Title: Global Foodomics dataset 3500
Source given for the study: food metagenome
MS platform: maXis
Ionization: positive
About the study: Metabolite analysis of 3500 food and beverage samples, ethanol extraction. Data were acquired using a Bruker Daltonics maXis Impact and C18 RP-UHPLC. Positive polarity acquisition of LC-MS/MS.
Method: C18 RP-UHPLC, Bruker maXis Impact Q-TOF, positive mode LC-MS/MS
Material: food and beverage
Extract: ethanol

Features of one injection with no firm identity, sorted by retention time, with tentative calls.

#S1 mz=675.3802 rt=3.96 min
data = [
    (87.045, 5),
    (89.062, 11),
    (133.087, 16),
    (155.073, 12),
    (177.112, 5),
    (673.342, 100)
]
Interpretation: Best ion formula, uncertain: C30H59O16+. This ion alone may not settle the call. Much of the strong signal is not assigned to this ion.

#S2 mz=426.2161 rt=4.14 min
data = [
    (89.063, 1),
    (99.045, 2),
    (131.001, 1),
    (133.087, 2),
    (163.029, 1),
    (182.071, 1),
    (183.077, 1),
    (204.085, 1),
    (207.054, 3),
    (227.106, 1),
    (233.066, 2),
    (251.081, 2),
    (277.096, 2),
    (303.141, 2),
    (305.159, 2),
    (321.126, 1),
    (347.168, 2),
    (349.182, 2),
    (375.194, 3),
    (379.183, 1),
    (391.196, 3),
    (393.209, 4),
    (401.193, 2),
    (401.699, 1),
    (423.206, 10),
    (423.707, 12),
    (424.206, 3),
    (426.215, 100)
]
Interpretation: Small ions: 133.087 C6H13O3+, 99.045 C5H7O2+. Often a marker: 133.087 (polyethylene glycol unit); isomers are possible.

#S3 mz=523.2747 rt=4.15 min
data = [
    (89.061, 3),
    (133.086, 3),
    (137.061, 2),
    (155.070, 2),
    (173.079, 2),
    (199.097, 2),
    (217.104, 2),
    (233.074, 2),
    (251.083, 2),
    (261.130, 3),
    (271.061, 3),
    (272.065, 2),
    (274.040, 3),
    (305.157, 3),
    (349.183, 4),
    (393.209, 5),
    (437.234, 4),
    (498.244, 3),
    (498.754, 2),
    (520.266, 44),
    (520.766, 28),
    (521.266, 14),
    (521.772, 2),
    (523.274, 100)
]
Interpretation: Best ion formula, uncertain: C23H40N4NaO8+. This ion alone may not settle the call.

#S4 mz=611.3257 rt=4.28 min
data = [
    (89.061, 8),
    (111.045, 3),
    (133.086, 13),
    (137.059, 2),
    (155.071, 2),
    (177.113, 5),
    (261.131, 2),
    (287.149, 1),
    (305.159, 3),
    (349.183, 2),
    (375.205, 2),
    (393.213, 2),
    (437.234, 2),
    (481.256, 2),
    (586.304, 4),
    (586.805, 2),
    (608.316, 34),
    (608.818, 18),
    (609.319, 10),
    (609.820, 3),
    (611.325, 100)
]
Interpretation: Small ions: 155.071 C8H11O3+, 111.045 C6H7O2+, 89.061 C4H9O2+. Often a marker: 89.061 (polyethylene glycol unit); isomers are possible.

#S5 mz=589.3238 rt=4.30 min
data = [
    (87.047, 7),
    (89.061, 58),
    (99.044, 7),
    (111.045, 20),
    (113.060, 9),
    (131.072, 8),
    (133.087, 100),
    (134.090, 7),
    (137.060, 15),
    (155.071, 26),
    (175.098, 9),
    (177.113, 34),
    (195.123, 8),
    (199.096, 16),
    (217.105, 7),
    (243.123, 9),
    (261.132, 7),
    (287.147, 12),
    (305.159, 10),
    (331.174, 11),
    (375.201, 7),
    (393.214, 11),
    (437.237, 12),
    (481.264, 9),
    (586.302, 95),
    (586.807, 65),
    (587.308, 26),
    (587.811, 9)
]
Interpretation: Small ions: 133.087 C6H13O3+, 113.060 C6H9O2+, 111.045 C6H7O2+, 99.044 C5H7O2+. Often a marker: 133.087 (polyethylene glycol unit); isomers are possible.

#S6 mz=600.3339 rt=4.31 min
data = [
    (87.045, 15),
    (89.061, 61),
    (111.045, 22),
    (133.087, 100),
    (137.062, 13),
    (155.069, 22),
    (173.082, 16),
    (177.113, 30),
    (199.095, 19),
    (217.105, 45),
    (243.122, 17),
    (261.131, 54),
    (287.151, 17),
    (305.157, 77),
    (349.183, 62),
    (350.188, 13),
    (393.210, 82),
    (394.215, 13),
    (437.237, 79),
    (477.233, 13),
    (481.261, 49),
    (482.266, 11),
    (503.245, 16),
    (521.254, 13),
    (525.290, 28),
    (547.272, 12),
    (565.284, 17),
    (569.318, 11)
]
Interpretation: Small ions: 133.087 C6H13O3+, 111.045 C6H7O2+, 87.045 C4H7O2+. Often a marker: 133.087 (polyethylene glycol unit); isomers are possible.

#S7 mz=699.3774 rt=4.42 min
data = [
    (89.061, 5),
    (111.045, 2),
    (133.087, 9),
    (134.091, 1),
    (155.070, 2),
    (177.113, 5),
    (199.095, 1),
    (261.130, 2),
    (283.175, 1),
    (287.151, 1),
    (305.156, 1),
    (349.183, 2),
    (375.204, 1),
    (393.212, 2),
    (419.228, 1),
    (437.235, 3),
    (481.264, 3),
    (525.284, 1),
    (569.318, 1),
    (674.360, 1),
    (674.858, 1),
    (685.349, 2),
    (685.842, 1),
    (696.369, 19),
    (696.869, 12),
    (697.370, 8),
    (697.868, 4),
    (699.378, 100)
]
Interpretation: Small ions: 133.087 C6H13O3+, 111.045 C6H7O2+, 89.061 C4H9O2+. Often a marker: 133.087 (polyethylene glycol unit), 89.061 (polyethylene glycol unit); isomers are possible.

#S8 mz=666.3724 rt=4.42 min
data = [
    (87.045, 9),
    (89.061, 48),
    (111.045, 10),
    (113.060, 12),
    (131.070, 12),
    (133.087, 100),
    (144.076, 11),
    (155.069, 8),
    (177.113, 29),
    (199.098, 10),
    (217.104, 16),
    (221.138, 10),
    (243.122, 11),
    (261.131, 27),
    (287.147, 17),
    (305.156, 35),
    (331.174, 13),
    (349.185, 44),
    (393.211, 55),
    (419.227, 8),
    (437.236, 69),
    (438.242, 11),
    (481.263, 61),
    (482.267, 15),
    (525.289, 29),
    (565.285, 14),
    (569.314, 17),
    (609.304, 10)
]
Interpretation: Small ions: 133.087 C6H13O3+, 111.045 C6H7O2+, 87.045 C4H7O2+. Often a marker: 133.087 (polyethylene glycol unit); isomers are possible.

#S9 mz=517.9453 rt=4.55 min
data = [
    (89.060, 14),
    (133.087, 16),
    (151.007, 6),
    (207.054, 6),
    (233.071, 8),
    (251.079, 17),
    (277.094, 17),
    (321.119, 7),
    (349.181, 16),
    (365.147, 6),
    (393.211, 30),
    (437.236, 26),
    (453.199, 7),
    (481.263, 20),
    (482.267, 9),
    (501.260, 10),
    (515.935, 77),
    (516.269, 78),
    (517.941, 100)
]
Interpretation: Small ions: 133.087 C6H13O3+, 89.060 C4H9O2+. Often a marker: 133.087 (polyethylene glycol unit), 89.060 (polyethylene glycol unit); isomers are possible.

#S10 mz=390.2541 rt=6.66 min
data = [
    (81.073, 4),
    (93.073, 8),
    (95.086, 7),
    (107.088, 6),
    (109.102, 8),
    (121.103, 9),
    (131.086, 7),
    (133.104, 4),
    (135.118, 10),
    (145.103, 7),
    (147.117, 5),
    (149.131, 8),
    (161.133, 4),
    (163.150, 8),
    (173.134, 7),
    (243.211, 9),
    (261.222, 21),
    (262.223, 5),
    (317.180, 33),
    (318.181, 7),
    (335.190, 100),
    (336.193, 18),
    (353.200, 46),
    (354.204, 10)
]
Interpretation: Small ions: 173.134 C13H17+, 135.118 C10H15+, 131.086 C10H11+, 121.103 C9H13+, 109.102 C8H13+, 95.086 C7H11+.

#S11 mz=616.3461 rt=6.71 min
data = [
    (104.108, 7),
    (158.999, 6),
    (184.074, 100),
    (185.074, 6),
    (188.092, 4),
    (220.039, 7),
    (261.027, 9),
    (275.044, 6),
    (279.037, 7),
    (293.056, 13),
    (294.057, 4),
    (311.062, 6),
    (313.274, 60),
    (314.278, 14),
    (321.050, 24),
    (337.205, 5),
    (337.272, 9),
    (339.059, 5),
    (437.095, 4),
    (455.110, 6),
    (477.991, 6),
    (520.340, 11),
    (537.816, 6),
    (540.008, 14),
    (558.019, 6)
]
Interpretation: C27H55NO12P+; most likely C27H54NO12P as [M+H]+. No structure assigned. Likely class: Glycerophospholipids. A better scan would help confirm this.
Possible structures for C27H54NO12P [M+H]+ (probability): CCCCCCCCCCCCCCCC(=O)OCC(O)COP(=O)(O)OCCNCC1(O)OCC(O)C(O)C1O: 0.18; CCCCCCCCCCCCCCCC(=O)OC(CO)COP(=O)(O)OCCNCC1(O)OCC(O)C(O)C1O: 0.08; other: 0.74
Peak formulas, by exact mass: 104.108 = C5H14NO+; 184.074 = C5H15NO4P+; 188.092 = C8H14NO4+; 220.039 = C7H11NO5P+; 313.274 = C19H37O3+

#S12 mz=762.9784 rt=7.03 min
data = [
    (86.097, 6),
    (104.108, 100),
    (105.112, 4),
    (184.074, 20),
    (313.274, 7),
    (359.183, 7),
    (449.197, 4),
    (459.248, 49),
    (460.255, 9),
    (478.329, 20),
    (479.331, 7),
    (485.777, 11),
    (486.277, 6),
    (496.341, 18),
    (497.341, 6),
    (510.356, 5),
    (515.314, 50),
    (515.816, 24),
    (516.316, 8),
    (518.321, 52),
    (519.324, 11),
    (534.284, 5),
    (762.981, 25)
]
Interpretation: Small ions: 104.108 C5H14NO+, 86.097 C5H12N+. Often a marker: 104.108 (choline); isomers are possible.

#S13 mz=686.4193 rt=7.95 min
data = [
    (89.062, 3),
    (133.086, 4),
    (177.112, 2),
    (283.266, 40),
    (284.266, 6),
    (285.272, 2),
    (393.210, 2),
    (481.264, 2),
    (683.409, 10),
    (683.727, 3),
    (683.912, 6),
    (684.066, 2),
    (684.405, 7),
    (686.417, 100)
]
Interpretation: Formula candidates: C39H61NO7P+, score 0.14.

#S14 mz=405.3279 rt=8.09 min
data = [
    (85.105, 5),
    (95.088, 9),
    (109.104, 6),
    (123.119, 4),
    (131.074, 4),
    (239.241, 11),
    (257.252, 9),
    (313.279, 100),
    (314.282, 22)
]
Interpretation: Formula candidates: C28H41N2+, score 0.22.

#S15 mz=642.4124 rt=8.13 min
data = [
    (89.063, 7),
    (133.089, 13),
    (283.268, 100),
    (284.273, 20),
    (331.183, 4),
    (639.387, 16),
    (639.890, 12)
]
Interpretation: Best ion formula, uncertain: C32H62NNaO8P+. This ion alone may not settle the call.

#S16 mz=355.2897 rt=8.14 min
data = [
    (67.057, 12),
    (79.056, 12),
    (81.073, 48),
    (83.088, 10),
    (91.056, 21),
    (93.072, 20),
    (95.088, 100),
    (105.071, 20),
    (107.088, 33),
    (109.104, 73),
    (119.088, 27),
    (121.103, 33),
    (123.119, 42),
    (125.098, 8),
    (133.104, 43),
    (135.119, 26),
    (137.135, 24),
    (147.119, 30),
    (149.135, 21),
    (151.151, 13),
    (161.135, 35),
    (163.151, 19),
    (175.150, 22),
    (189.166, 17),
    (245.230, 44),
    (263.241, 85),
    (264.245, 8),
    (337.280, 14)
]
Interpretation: Mass differences fit H2O to 337.280.

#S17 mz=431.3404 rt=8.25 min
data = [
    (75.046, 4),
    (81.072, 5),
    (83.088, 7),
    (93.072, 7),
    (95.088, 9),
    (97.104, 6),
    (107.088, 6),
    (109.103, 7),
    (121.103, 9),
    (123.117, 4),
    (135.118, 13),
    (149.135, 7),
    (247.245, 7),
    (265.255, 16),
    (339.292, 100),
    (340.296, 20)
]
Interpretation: Small ions: 135.118 C10H15+, 121.103 C9H13+.

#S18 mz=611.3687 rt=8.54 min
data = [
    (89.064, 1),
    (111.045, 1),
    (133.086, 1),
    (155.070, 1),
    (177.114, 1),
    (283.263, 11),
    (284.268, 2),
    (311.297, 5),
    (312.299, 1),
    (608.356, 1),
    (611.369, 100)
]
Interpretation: Small ions: 133.086 C6H13O3+, 111.045 C6H7O2+.

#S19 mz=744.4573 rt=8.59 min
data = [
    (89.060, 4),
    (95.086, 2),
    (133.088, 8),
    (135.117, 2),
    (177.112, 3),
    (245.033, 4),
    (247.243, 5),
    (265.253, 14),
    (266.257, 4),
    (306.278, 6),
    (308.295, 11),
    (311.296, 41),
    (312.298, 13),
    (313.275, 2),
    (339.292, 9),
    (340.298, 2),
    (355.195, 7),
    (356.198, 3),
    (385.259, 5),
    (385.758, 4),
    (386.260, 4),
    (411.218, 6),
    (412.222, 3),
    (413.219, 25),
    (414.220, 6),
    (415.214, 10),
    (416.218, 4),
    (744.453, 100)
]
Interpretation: Small ions: 135.117 C10H15+, 95.086 C7H11+, 89.060 C4H9O2+.
